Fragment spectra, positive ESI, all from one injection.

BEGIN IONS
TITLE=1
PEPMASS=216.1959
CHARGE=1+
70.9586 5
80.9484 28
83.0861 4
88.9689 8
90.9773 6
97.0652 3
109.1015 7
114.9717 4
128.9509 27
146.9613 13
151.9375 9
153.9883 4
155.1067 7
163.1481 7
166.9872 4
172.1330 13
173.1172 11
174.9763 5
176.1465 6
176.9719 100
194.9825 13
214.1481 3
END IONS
Ion formula C12H26NO2+; adduct and structure open. This scan alone may not settle the call. Much of the strong signal is not assigned to this ion. It comes off at 215 s.

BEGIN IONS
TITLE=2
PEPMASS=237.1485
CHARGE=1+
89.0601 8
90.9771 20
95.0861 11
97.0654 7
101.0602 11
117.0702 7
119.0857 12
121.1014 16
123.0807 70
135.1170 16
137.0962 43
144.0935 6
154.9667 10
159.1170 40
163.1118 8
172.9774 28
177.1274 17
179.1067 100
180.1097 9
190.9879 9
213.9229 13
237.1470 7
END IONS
C14H21O3+; most likely C14H20O3 as [M+H]+. No structure assigned. It comes off at 216 s.
Possible structures for C14H20O3 [M+H]+ (probability): CC(=O)C=C(C)C12OOC(C=C1C)CC2(C)C (47%); CC(=O)C=C(C)C12OC1(C)C1OC1CC2(C)C (12%); 4-[5-(4-oxopentan-2-yl)furan-2-yl]pentan-2-one, CC(=O)CC(C)c1ccc(C(C)CC(C)=O)o1 (10%); none of these (31%)
Annotated peaks: 237.1470: C14H21O3+ precursor; 179.1067: C11H15O2+ (C3H6O lost); 177.1274: C12H17O+ (C2H4O2 lost); 163.1118: C11H15O+ (C3H6O2 lost); 159.1170: C12H15+ (C2H6O3 lost); 137.0962: C9H13O+; 135.1170: C10H15+; 123.0807: C8H11O+; 121.1014: C9H13+; 119.0857: C9H11+; 117.0702: C9H9+; 101.0602: C5H9O2+; 97.0654: C6H9O+; 95.0861: C7H11+

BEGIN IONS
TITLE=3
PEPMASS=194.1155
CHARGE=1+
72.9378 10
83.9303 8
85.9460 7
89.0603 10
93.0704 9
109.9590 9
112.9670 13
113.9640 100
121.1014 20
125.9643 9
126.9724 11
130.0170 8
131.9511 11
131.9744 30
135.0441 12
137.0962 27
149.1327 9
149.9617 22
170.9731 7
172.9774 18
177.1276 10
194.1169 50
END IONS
Likely inorganic or metal-containing ion. This scan alone may not settle the call. It comes off at 217 s.

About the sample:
Acquired on: Q Exactive
Study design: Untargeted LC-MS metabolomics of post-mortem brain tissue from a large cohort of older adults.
This injection: run type: blank
Project: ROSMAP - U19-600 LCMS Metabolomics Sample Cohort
Keywords: brain
